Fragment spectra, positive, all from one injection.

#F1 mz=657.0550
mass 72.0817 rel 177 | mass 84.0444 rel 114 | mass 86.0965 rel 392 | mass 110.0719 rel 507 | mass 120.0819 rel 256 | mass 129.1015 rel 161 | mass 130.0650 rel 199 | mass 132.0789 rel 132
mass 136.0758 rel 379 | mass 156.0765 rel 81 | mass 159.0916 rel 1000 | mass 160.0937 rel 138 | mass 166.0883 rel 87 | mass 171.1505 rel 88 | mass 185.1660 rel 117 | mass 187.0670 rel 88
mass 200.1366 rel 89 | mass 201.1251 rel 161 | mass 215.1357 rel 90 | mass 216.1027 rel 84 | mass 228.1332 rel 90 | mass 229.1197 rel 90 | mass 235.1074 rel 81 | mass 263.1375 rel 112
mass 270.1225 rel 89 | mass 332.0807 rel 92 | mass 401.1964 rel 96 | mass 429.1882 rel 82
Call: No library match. No confident formula. Fragments with one fitting formula: 159.0916 C10H11N2+, 156.0765 C6H10N3O2+, 136.0758 C8H10NO+, 130.0650 C9H8N+, 86.0965 C5H12N+, 84.0444 C4H6NO+. Often a marker: 159.0916 (tryptophan immonium), 136.0758 (tyrosine immonium), 130.0650 (indole methylene); isomers are possible. tR 236 s.

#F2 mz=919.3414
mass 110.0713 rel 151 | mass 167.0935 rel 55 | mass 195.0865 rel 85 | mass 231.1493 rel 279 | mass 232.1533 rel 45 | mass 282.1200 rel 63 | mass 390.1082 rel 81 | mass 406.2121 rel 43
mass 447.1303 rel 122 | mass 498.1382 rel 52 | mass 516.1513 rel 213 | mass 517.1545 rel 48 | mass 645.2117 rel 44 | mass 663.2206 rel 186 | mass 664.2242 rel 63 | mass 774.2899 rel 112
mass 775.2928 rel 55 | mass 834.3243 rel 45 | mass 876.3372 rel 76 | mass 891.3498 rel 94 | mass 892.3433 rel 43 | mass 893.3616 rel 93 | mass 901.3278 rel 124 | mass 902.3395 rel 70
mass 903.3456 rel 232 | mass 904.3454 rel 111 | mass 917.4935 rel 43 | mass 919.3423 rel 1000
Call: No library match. No confident formula. Fragments with one fitting formula: 110.0713 C5H8N3+. Often a marker: 110.0713 (histidine immonium); isomers are possible. tR 285 s.

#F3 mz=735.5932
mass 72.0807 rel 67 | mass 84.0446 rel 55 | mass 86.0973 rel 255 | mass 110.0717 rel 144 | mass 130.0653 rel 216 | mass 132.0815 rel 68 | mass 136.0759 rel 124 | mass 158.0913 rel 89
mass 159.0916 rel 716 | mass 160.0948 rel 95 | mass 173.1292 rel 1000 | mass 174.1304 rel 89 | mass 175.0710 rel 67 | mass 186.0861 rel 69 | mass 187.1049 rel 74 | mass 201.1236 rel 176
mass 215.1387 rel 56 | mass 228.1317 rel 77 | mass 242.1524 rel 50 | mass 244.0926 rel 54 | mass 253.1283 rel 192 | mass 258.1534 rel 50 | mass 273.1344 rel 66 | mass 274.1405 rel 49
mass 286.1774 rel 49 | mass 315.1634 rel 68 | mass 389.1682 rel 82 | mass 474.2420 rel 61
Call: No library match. No confident formula. Fragments with one fitting formula: 159.0916 C10H11N2+, 136.0759 C8H10NO+, 130.0653 C9H8N+, 110.0717 C5H8N3+, 84.0446 C4H6NO+, 72.0807 C4H10N+. Often a marker: 159.0916 (tryptophan immonium), 130.0653 (indole methylene); isomers are possible. tR 240 s.

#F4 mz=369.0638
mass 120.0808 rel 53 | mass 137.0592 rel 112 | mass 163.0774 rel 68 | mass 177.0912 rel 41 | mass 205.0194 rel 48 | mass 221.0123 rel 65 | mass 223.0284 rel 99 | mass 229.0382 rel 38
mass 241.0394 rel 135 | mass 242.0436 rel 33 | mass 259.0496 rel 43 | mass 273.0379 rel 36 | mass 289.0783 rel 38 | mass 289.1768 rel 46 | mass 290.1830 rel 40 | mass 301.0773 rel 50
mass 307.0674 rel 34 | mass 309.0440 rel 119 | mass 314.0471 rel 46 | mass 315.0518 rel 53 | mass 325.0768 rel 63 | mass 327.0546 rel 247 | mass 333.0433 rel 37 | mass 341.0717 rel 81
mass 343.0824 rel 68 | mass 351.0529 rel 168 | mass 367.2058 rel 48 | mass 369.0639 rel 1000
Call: Tentative composition C19H14ClN2O4+. tR 267 s.

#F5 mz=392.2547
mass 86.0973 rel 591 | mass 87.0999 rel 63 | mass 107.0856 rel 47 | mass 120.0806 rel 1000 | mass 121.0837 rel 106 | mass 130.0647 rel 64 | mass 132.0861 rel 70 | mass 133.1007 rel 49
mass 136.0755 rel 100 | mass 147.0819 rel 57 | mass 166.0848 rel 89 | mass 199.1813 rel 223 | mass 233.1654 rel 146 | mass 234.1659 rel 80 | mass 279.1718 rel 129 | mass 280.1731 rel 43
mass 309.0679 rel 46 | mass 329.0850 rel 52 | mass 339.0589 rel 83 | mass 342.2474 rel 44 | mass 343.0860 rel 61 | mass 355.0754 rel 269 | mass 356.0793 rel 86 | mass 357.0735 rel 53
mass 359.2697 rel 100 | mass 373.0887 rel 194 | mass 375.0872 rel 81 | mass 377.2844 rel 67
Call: Likely formula C21H33N3O4 ([M+H]+, ion C21H34N3O4+). This scan alone may not settle the call. tR 240 s.
Fragment ions: m/z 86.0973 C5H12N+; m/z 107.0856 C8H11+; m/z 120.0806 C8H10N+; m/z 130.0647 C9H8N+; m/z 133.1007 C10H13+; m/z 136.0755 C8H10NO+; m/z 199.1813 C11H23N2O+; m/z 233.1654 C14H21N2O+

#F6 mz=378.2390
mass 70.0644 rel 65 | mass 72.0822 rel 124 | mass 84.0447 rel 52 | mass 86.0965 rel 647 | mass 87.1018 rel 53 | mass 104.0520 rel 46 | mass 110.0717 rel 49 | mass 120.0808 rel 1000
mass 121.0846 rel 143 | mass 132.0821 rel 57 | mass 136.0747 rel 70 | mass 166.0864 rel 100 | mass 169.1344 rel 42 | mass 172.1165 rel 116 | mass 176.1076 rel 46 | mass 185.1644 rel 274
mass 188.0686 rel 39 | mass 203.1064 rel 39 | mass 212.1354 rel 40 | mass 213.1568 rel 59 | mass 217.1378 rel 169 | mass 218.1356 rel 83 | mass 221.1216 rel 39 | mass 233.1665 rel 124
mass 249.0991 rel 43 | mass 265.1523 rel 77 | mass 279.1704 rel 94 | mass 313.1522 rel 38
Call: Tentatively Val-Ile-Phe, CCC(C)C(NC(=O)C(N)C(C)C)C(=O)NC(Cc1ccccc1)C(=O)O or a related isomer (C20H31N3O4, [M+H]+). Class: Polypeptides. tR 225 s.
Structure candidates for C20H31N3O4 [M+H]+, most likely first: Val-Leu-Phe, CC(C)CC(NC(=O)C(N)C(C)C)C(=O)NC(Cc1ccccc1)C(=O)O 19%; Val-Ile-Phe, CCC(C)C(NC(=O)C(N)C(C)C)C(=O)NC(Cc1ccccc1)C(=O)O 8%; something else 73%
Fragment ions: m/z 70.0644 C4H8N+; m/z 84.0447 C4H6NO+; m/z 86.0965 C5H12N+; m/z 110.0717 C5H8N3+; m/z 120.0808 C8H10N+; m/z 166.0864 C9H12NO2+; m/z 169.1344 C9H17N2O+; m/z 176.1076 C11H14NO+; m/z 185.1644 C10H21N2O+; m/z 279.1704 C15H23N2O3+ loss of C5H9NO

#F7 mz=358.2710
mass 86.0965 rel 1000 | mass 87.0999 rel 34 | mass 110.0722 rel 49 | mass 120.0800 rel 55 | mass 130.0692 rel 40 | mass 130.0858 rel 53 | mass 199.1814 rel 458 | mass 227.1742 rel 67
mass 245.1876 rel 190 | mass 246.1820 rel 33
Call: Likely formula C18H35N3O4 ([M+H]+, ion C18H36N3O4+). tR 229 s.
Structure candidates for C18H35N3O4 [M+H]+, most likely first: Leu-leu-leu, CC(C)CC(N)C(=O)NC(CC(C)C)C(=O)NC(CC(C)C)C(=O)O 15%; Ile-Ile-Ile, CCC(C)C(N)C(=O)NC(C(=O)NC(C(=O)O)C(C)CC)C(C)CC 4%; something else 81%
Fragment ions: m/z 86.0965 C5H12N+; m/z 110.0722 C5H8N3+; m/z 120.0800 C8H10N+; m/z 130.0858 C6H12NO2+; m/z 199.1814 C11H23N2O+

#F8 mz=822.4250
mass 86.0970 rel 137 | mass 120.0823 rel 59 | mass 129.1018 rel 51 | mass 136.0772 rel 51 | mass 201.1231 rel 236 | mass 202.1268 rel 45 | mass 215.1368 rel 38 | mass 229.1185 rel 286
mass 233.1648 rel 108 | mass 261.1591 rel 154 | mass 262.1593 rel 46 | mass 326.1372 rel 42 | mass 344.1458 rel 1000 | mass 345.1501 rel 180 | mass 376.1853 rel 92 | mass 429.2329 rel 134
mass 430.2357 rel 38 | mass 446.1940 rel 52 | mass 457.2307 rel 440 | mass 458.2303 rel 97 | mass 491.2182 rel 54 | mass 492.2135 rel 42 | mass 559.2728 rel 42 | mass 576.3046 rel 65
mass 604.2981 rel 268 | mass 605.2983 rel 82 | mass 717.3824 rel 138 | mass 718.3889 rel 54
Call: Likely formula C38H59N7O13 ([M+H]+, ion C38H60N7O13+). tR 262 s.
Fragment ions: m/z 86.0970 C5H12N+; m/z 129.1018 C6H13N2O+; m/z 201.1231 C9H17N2O3+; m/z 229.1185 C10H17N2O4+; m/z 233.1648 C14H21N2O+; m/z 261.1591 C15H21N2O2+; m/z 262.1593 C19H20N+; m/z 446.1940 C23H24N7O3+; m/z 492.2135 C15H34N5O13+; m/z 559.2728 C23H39N6O10+; m/z 717.3824 C35H53N6O10+

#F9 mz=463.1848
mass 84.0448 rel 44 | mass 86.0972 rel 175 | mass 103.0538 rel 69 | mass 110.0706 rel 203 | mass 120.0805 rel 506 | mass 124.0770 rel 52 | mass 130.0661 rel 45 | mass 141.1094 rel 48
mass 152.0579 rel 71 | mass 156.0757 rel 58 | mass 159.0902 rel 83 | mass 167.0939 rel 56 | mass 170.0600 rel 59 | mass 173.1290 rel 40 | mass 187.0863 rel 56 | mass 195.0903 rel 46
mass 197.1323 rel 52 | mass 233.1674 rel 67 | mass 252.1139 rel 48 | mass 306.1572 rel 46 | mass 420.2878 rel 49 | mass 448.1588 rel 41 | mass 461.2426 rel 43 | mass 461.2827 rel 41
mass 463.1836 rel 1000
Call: Likely Diferuloyl putrescine, COc1cc(C=CC(=O)NCCCCNC(=O)C=Cc2ccc(O)c(OC)c2)ccc1O (C24H28N2O6, [M+Na]+). Class: Cinnamic acids and derivatives. This ion alone may not settle the call. tR 262 s.
Fragment ions: m/z 84.0448 C4H6NO+; m/z 86.0972 C5H12N+; m/z 103.0538 C8H7+; m/z 120.0805 C8H10N+; m/z 130.0661 C9H8N+; m/z 152.0579 C7H8N2O2+•; m/z 159.0902 C8H12N2Na+; m/z 167.0939 C9H13NO2+•; m/z 170.0600 C11H8NO+; m/z 173.1290 C8H17N2O2+; m/z 187.0863 C11H11N2O+; m/z 195.0903 C11H12N2Na+; m/z 197.1323 C15H17+; m/z 463.1836 C24H28N2NaO6+ precursor

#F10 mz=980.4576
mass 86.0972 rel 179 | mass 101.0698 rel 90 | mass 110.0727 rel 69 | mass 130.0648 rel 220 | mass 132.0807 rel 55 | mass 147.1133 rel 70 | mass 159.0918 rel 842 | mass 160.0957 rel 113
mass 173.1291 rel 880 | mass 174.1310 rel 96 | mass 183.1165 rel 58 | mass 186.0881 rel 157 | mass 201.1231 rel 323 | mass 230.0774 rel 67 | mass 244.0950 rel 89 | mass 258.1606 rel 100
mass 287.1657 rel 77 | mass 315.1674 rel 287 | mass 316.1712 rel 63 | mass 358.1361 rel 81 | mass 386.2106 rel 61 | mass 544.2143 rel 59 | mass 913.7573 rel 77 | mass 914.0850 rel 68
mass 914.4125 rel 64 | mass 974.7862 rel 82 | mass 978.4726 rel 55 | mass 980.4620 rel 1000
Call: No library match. No confident formula. Fragments with one fitting formula: 173.1291 C8H17N2O2+, 159.0918 C10H11N2+, 147.1133 C6H15N2O2+, 132.0807 C9H10N+, 130.0648 C9H8N+. Often a marker: 159.0918 (tryptophan immonium), 130.0648 (indole methylene); isomers are possible. tR 238 s.

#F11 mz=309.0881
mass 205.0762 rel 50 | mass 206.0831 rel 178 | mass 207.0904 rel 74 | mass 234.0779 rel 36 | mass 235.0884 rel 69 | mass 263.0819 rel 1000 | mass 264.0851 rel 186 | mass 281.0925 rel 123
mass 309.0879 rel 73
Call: Likely Flazin, O=C(O)c1cc2c([nH]c3ccccc32)c(-c2ccc(CO)o2)n1 (C17H12N2O4, [M+H]+). Class: Harmala alkaloids. tR 263 s.
Structure candidates for C17H12N2O4 [M+H]+, most likely first: Flazin, O=C(O)c1cc2c([nH]c3ccccc32)c(-c2ccc(CO)o2)n1 81%; something else 19%
Fragment ions: m/z 205.0762 C14H9N2+; m/z 206.0831 C14H10N2+•; m/z 263.0819 C16H11N2O2+ loss of CH2O2; m/z 281.0925 C16H13N2O3+ loss of CO; m/z 309.0879 C17H13N2O4+ precursor

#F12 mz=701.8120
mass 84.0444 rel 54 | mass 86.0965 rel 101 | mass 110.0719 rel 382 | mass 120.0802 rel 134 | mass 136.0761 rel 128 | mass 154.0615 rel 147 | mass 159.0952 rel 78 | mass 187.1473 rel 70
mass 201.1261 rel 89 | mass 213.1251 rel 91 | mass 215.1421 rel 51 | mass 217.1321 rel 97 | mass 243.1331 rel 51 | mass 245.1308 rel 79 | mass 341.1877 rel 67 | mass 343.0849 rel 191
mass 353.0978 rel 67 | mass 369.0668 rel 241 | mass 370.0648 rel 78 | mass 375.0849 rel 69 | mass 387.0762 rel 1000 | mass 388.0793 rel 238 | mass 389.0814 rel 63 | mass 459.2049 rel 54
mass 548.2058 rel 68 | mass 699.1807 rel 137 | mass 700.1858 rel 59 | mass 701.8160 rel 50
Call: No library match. No confident formula. Fragments with one fitting formula: 154.0615 C6H8N3O2+, 136.0761 C8H10NO+, 86.0965 C5H12N+, 84.0444 C4H6NO+. tR 241 s.

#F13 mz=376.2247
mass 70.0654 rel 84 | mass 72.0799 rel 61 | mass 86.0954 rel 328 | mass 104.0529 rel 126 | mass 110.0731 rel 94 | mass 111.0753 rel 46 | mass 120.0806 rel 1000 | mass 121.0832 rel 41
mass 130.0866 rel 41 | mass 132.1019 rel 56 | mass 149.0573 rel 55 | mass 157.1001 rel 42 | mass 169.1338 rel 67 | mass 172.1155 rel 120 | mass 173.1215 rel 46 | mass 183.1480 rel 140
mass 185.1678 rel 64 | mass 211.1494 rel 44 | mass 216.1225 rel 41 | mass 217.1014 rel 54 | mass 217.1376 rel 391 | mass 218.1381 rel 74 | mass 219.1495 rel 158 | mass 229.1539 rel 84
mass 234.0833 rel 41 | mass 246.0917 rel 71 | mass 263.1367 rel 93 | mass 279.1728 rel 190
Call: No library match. No confident formula. Fragments with one fitting formula: 169.1338 C9H17N2O+, 132.1019 C6H14NO2+, 120.0806 C8H10N+, 70.0654 C4H8N+. Often a marker: 120.0806 (phenylalanine immonium); isomers are possible. tR 227 s.

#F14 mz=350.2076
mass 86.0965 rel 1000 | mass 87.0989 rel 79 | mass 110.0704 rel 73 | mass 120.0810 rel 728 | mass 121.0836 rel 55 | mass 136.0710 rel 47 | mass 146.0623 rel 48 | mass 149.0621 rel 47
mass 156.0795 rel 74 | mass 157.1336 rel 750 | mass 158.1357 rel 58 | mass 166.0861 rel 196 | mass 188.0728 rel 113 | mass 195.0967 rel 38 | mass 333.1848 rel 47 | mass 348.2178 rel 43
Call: Tentatively Ile-Ala-Phe, CCC(C)C(N)C(=O)NC(C)C(=O)NC(Cc1ccccc1)C(=O)O or a related isomer (C18H27N3O4, [M+H]+). Class: Polypeptides. tR 224 s.
Structure candidates for C18H27N3O4 [M+H]+, most likely first: Ile-Ala-Phe, CCC(C)C(N)C(=O)NC(C)C(=O)NC(Cc1ccccc1)C(=O)O 69%; Leu-Ala-Phe, CC(C)CC(N)C(=O)NC(C)C(=O)NC(Cc1ccccc1)C(=O)O 6%; something else 25%
Fragment ions: m/z 86.0965 C5H12N+; m/z 110.0704 C5H8N3+; m/z 120.0810 C8H10N+; m/z 136.0710 C3H10N3O3+; m/z 157.1336 C8H17N2O+; m/z 166.0861 C9H12NO2+

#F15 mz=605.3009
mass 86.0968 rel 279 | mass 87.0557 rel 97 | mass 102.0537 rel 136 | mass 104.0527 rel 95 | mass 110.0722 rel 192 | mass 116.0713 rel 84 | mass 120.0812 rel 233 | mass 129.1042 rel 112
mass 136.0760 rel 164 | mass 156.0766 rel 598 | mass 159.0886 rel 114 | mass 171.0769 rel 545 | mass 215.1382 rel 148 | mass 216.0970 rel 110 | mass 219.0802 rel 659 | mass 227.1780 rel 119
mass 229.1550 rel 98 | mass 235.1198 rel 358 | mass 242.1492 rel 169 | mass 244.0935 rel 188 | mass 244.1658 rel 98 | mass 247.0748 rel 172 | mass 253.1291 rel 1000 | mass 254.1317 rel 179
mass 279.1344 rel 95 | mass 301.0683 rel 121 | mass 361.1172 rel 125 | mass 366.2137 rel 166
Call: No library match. No confident formula. Fragments with one fitting formula: 171.0769 C7H11N2O3+, 156.0766 C6H10N3O2+, 136.0760 C8H10NO+, 120.0812 C8H10N+, 87.0557 C3H7N2O+, 86.0968 C5H12N+. Often a marker: 136.0760 (tyrosine immonium), 120.0812 (phenylalanine immonium), 86.0968 (leucine or isoleucine immonium); isomers are possible. tR 235 s.

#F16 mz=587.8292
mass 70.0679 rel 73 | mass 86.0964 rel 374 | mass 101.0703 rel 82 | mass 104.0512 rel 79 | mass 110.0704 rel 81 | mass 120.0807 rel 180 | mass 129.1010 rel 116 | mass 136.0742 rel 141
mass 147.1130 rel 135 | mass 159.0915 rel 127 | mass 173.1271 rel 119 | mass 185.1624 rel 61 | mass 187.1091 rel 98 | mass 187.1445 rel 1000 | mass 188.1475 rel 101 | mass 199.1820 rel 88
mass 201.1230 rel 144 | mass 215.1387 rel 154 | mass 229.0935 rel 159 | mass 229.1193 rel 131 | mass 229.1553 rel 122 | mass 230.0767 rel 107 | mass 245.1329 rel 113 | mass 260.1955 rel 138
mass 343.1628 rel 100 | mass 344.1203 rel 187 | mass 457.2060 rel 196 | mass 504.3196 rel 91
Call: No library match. No confident formula. Fragments with one fitting formula: 159.0915 C10H11N2+, 147.1130 C6H15N2O2+, 120.0807 C8H10N+, 86.0964 C5H12N+. Often a marker: 120.0807 (phenylalanine immonium); isomers are possible. tR 232 s.

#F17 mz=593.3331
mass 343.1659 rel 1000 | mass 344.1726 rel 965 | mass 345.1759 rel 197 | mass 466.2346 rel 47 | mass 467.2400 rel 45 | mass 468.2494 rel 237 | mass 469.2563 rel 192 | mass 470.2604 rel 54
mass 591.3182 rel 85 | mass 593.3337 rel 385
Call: Likely formula C33H44N4O6 ([M+H]+, ion C33H45N4O6+). Class: Tetrapyrroles and derivatives. tR 263 s.
Structure candidates for C33H44N4O6 [M+H]+, most likely first: CCC1=C(C)C(=O)NC1CC1=NC(=Cc2[nH]c(CC3NC(=O)C(CC)C3C)c(C)c2CCC(=O)O)C(CCC(=O)O)=C1C (in silico) 12%; CCC=C(C)C(Cc1[nH]c(C=C2N=C(CC3NC(=O)C(C)=C3CC)C(C)=C2CCC(=O)O)c(CCC(=O)O)c1C)NC=O 4%; something else 84%
Fragment ions: m/z 343.1659 C19H23N2O4+; m/z 344.1726 C19H24N2O4+•; m/z 466.2346 C26H32N3O5+; m/z 468.2494 C26H34N3O5+; m/z 469.2563 C26H35N3O5+•; m/z 593.3337 C33H45N4O6+ precursor

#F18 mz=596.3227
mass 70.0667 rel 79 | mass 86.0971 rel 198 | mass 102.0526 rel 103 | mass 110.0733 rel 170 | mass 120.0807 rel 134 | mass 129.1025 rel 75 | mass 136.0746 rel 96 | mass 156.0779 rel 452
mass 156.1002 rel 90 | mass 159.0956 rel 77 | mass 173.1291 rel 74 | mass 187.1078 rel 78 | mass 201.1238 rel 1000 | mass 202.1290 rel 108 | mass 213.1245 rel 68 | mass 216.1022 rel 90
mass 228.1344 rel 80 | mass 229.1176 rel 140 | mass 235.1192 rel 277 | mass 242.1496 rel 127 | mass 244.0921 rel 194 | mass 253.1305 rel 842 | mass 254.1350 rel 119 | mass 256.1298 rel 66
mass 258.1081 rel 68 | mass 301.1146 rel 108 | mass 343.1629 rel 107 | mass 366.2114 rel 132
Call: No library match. No confident formula. Fragments with one fitting formula: 129.1025 C6H13N2O+, 120.0807 C8H10N+. tR 237 s.

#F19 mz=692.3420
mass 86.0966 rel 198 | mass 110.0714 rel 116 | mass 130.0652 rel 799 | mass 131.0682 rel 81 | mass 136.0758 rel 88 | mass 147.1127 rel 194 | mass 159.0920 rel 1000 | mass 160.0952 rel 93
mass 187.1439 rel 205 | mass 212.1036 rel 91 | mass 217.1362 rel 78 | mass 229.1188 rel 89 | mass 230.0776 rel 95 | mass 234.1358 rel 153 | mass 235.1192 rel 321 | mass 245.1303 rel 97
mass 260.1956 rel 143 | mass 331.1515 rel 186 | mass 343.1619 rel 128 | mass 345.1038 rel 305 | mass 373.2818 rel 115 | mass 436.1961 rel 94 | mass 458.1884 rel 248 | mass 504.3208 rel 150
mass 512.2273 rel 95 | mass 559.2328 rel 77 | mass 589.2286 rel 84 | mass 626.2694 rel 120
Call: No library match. No confident formula. Fragments with one fitting formula: 159.0920 C10H11N2+, 147.1127 C6H15N2O2+, 136.0758 C8H10NO+, 130.0652 C9H8N+, 110.0714 C5H8N3+, 86.0966 C5H12N+. Often a marker: 159.0920 (tryptophan immonium), 130.0652 (indole methylene), 86.0966 (leucine or isoleucine immonium); isomers are possible. tR 248 s.

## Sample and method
Organism: Mus musculus
MS platform: maXis
Study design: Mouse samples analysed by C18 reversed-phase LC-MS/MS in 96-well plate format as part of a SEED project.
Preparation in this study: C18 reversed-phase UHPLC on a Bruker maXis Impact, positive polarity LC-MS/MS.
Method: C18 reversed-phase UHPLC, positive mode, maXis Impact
Study: SEED - select analysis files
